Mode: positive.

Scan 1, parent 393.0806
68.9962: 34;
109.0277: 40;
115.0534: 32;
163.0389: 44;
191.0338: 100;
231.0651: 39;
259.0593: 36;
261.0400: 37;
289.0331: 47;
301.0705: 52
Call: Tentative composition C18H17O10+. It comes off at 366 s.
Assigned peaks: 68.9962: C3HO2+; 109.0277: C6H5O2+; 115.0534: C9H7+; 163.0389: C9H7O3+; 191.0338: C10H7O4+; 231.0651: C13H11O4+ (C5H6O6 lost); 259.0593: C14H11O5+ (C4H6O5 lost); 289.0331: C14H9O7+ (C4H8O3 lost); 301.0705: C16H13O6+ (C2H4O4 lost)

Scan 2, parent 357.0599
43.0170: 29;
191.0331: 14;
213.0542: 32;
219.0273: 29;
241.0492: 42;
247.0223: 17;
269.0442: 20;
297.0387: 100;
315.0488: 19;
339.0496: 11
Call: C18H13O8+; most likely C18H12O8 as [M+H]+. No structure assigned. It comes off at 367 s.
Assigned peaks: 43.0170: C2H3O+; 191.0331: C10H7O4+ (C8H6O4 lost); 213.0542: C13H9O3+ (C5H4O5 lost); 219.0273: C11H7O5+ (C7H6O3 lost); 241.0492: C14H9O4+ (C4H4O4 lost); 247.0223: C12H7O6+ (C6H6O2 lost); 269.0442: C15H9O5+ (C3H4O3 lost); 297.0387: C16H9O6+ (C2H4O2 lost); 315.0488: C16H11O7+ (C2H2O lost); 339.0496: C18H11O7+ (H2O lost)

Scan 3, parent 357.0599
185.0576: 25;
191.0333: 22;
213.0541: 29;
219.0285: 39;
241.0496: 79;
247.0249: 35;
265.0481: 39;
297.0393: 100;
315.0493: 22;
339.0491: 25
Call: C18H13O8+; most likely C18H12O8 as [M+H]+. No structure assigned. It comes off at 368 s.
Assigned peaks: 191.0333: C10H7O4+ (C8H6O4 lost); 213.0541: C13H9O3+ (C5H4O5 lost); 219.0285: C11H7O5+ (C7H6O3 lost); 241.0496: C14H9O4+ (C4H4O4 lost); 265.0481: C16H9O4+ (C2H4O4 lost); 297.0393: C16H9O6+ (C2H4O2 lost); 315.0493: C16H11O7+ (C2H2O lost); 339.0491: C18H11O7+ (H2O lost)

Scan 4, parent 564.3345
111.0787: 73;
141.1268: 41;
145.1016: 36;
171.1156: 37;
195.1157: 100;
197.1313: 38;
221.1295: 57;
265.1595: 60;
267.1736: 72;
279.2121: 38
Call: Low-mass fragments fit 171.1156 C13H15+, 145.1016 C11H13+. Formula: undetermined. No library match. It comes off at 369 s.

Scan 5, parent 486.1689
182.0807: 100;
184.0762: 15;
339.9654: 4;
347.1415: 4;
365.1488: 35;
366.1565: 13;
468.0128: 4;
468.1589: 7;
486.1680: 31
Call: Formula: undetermined. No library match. It comes off at 370 s.

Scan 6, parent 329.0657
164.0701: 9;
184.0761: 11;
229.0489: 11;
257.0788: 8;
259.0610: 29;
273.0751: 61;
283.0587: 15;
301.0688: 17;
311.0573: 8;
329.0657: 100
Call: Tentatively Aflatoxin M1, COc1cc2c(c3oc(=O)c4c(c13)CCC4=O)C1(O)C=COC1O2 (C17H12O7, [M+H]+). It comes off at 372 s.
Assigned peaks: 229.0489: C13H9O4+ (C4H4O3 lost); 273.0751: C15H13O5+ (C2O2 lost); 283.0587: C16H11O5+ (CH2O2 lost); 301.0688: C16H13O6+ (CO lost); 329.0657: precursor
Structure candidates, most likely first: Aflatoxin M1, COc1cc2c(c3oc(=O)c4c(c13)CCC4=O)C1(O)C=COC1O2 as [M+H]+, p=0.58; COc1cc2c(c3oc(=O)c4c(c13)CCC4=O)C1CC(=O)OC1O2 as [M+H]+, p=0.15; COc1cc2c(c3oc(=O)c4c(c13)CCC4=O)C1(O)CC(O)OC1O2 as [M+H-H2O]+, p=0.05; none of these, p=0.22

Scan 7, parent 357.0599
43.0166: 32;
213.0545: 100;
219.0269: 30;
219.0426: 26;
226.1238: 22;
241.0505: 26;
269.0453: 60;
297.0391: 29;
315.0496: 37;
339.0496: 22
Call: Ion formula C18H13O8+; adduct and structure open. It comes off at 372 s.

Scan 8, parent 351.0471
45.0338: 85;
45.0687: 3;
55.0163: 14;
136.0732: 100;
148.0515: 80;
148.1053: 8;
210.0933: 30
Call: Tentative composition C17H12NaO7+. This scan alone may not settle the call. It comes off at 373 s.
Assigned peaks: 45.0338: C2H5O+; 148.0515: C9H8O2+•

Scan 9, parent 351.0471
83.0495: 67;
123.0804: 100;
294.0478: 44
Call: Tentative composition C17H12NaO7+. It comes off at 374 s.
Assigned peaks: 83.0495: C5H7O+; 294.0478: C15H11NaO5+•

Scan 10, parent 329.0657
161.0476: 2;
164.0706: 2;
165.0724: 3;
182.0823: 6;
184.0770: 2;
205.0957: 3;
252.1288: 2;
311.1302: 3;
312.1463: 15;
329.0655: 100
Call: Ion formula C17H13O7+; adduct and structure open. This scan alone may not settle the call. It comes off at 377 s.

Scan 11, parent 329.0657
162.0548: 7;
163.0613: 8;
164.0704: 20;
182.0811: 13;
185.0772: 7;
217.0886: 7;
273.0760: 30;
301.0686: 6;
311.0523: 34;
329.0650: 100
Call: Tentative composition C17H13O7+. It comes off at 377 s.

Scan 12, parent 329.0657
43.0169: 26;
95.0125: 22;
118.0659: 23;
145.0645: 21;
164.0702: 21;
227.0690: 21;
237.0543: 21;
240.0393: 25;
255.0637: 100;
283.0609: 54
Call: Losses from the precursor: CH2O2 to 283.0609. Low-mass fragments fit 95.0125 C5H3O2+. Formula: undetermined. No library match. It comes off at 377 s.

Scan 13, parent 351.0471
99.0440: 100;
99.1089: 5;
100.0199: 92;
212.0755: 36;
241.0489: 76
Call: Tentative composition C17H12NaO7+. This scan alone may not settle the call. It comes off at 378 s.
Assigned peaks: 99.0440: C5H7O2+; 241.0489: C14H9O4+ (C3H3NaO3 lost)

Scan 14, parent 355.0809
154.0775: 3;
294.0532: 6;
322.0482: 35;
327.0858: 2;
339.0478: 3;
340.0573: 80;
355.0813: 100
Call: C19H15O7+; most likely C19H14O7 as [M+H]+. No structure assigned. This scan alone may not settle the call. It comes off at 379 s.
Assigned peaks: 340.0573: C18H12O7+•; 355.0813: precursor

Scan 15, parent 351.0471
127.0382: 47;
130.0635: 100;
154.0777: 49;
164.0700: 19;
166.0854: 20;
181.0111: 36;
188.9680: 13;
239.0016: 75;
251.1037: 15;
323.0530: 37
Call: Tentative composition C17H12NaO7+. This scan alone may not settle the call. It comes off at 380 s.

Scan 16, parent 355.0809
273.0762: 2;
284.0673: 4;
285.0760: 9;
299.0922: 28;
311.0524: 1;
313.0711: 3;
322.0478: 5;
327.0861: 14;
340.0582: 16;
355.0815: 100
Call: C19H15O7+; most likely C19H14O7 as [M+H]+. No structure assigned. It comes off at 381 s.
Assigned peaks: 273.0762: C15H13O5+ (C4H2O2 lost); 284.0673: C16H12O5+•; 285.0760: C16H13O5+ (C3H2O2 lost); 313.0711: C17H13O6+ (C2H2O lost); 322.0478: C18H10O6+•; 327.0861: C18H15O6+ (CO lost); 340.0582: C18H12O7+•; 355.0815: precursor
Structure candidates for C19H14O7 [M+H]+, most likely first: COc1cccc2oc3c4c(cc(OC)c3c(=O)c12)OC1OC2OC2C41, p=0.18; COc1cccc2oc3c4c(cc(OC)c3c(=O)c12)OC1OC=CC41O, p=0.17; COc1ccc(O)c2c(=O)c3c(OC)c4c(cc3oc12)C1C=COC1O4, p=0.06; none of these, p=0.59

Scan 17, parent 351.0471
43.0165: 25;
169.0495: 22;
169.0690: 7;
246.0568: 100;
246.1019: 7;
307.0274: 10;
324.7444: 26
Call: Tentative composition C17H12NaO7+. This scan alone may not settle the call. Some main peaks are unassigned, so the spectrum may be mixed. It comes off at 384 s.

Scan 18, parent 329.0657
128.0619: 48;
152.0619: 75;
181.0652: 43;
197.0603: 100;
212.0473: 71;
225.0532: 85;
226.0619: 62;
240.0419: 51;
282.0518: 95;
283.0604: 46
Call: Ion formula C17H13O7+; adduct and structure open. It comes off at 384 s.
Assigned peaks: 128.0619: C10H8+•; 152.0619: C12H8+•; 181.0652: C13H9O+ (C4H4O6 lost); 225.0532: C14H9O3+ (C3H4O4 lost); 226.0619: C14H10O3+•; 240.0419: C14H8O4+•; 282.0518: C16H10O5+•; 283.0604: C16H11O5+ (CH2O2 lost)

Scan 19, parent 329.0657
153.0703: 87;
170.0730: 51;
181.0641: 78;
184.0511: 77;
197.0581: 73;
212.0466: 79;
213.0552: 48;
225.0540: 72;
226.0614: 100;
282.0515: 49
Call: C17H13O7+; most likely C17H12O7 as [M+H]+. No structure assigned. It comes off at 388 s.
Assigned peaks: 153.0703: C12H9+ (C5H4O7 lost); 170.0730: C12H10O+•; 181.0641: C13H9O+ (C4H4O6 lost); 184.0511: C12H8O2+•; 212.0466: C13H8O3+•; 225.0540: C14H9O3+ (C3H4O4 lost); 226.0614: C14H10O3+•; 282.0515: C16H10O5+•
Structure candidates for C17H12O7 [M+H]+, most likely first: aflatoxin G1, COc1cc2c(c3oc(=O)c4c(c13)CCOC4=O)C1C=COC1O2, p=0.11; Aflatoxin Q1, COc1cc2c(c3oc(=O)c4c(c13)C(O)CC4=O)C1C=COC1O2, p=0.07; none of these, p=0.82

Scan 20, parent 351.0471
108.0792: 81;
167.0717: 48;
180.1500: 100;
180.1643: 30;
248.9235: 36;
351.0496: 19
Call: Tentative composition C17H12NaO7+. This scan alone may not settle the call. Some main peaks are unassigned, so the spectrum may be mixed. It comes off at 389 s.

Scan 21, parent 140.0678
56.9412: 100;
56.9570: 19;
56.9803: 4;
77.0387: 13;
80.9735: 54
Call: Tentative composition C5H11NNaO2+. This scan alone may not settle the call. Some main peaks are unassigned, so the spectrum may be mixed. It comes off at 391 s.

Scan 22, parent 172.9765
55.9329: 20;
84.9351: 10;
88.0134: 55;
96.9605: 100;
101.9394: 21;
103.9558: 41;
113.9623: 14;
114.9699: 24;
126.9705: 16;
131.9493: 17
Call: Likely iron adduct ion: FeC4H7NO3+. It comes off at 392 s.

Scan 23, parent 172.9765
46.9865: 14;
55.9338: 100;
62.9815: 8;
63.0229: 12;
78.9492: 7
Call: Reads as inorganic or metal-containing ion. It comes off at 392 s.

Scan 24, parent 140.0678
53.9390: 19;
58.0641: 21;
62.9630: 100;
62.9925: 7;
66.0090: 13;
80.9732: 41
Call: Tentative composition C5H11NNaO2+. This scan alone may not settle the call. Some main peaks are unassigned, so the spectrum may be mixed. It comes off at 394 s.

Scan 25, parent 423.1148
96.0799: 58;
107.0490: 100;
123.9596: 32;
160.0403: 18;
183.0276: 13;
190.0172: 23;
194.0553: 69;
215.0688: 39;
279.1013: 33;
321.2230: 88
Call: C20H20N2NaO7+; most likely C20H20N2O7 as [M+Na]+. No structure assigned. This ion alone may not settle the call. It comes off at 395 s.
Assigned peaks: 96.0799: C6H10N+; 107.0490: C7H7O+; 183.0276: C8H7O5+; 215.0688: C13H11O3+; 279.1013: C18H15O3+ (C2H5N2NaO4 lost)

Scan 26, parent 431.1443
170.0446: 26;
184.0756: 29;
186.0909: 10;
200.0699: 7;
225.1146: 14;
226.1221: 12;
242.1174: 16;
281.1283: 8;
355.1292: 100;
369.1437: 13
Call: C21H23N2O8+; most likely C21H22N2O8 as [M+H]+. No structure assigned. It comes off at 407 s.
Assigned peaks: 170.0446: C7H8NO4+; 184.0756: C12H10NO+; 186.0909: C12H12NO+; 200.0699: C12H10NO2+; 225.1146: C15H15NO+•; 226.1221: C15H16NO+; 242.1174: C15H16NO2+ (C6H7NO6 lost); 281.1283: C17H17N2O2+ (C4H6O6 lost); 355.1292: C19H19N2O5+ (C2H4O3 lost); 369.1437: C20H21N2O5+ (CH2O3 lost)

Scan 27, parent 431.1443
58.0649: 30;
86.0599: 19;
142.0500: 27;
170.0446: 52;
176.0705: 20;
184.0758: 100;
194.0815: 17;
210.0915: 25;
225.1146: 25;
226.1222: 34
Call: Ranked ion formulas (unconfirmed): C21H23N2O8+ (score 0.81, explains 100%). Top candidate: [M+H]+ of C21H22N2O8. Under C21H23N2O8+: fragments: 226.1222 C15H16NO+, 210.0915 C14H12NO+, 194.0815 C10H12NO3+, 184.0758 C12H10NO+, 176.0705 C10H10NO2+, 170.0446 C7H8NO4+, 142.0500 C6H8NO3+, 86.0599 C4H8NO+, 58.0649 C3H8N+. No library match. It comes off at 407 s.

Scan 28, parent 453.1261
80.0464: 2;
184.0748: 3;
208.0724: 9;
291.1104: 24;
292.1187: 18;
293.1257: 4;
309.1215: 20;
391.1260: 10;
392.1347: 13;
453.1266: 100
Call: C21H22N2NaO8+; most likely C21H22N2O8 as [M+Na]+. No structure assigned. This ion alone may not settle the call. It comes off at 407 s.
Assigned peaks: 80.0464: C3H7NNa+; 184.0748: C12H10NO+; 208.0724: C12H11NNaO+; 291.1104: C16H16N2NaO2+ (C5H6O6 lost); 293.1257: C16H18N2NaO2+ (C5H4O6 lost); 391.1260: C20H20N2NaO5+ (CH2O3 lost); 453.1266: precursor

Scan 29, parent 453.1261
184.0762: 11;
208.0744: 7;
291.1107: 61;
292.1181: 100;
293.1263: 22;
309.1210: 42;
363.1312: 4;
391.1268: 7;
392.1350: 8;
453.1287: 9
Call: C21H22N2NaO8+; most likely C21H22N2O8 as [M+Na]+. No structure assigned. This ion alone may not settle the call. It comes off at 407 s.
Assigned peaks: 208.0744: C14H10NO+; 292.1181: C15H18NO5+ (C6H4NNaO3 lost); 309.1210: C16H18N2NaO3+ (C5H4O5 lost); 363.1312: C19H20N2NaO4+ (C2H2O4 lost); 391.1268: C20H20N2NaO5+ (CH2O3 lost); 453.1287: precursor

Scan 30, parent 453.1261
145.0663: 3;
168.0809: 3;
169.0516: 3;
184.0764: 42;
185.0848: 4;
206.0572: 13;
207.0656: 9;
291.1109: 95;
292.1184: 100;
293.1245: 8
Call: Ranked ion formulas (unconfirmed): C19H25N4O5S2+ (score 0.11, explains 97%). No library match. It comes off at 407 s.

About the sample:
Species: Aspergillus section Flavi
Acquired on: Agilent Quadrupole Time-of-Flight LC/MS
Sample: extract: isopropanol:ethyl acetate (1:3) with 1% formic acid; medium: Czapek yeast agar (CYA); time: 7 days; material: agar culture plugs
Data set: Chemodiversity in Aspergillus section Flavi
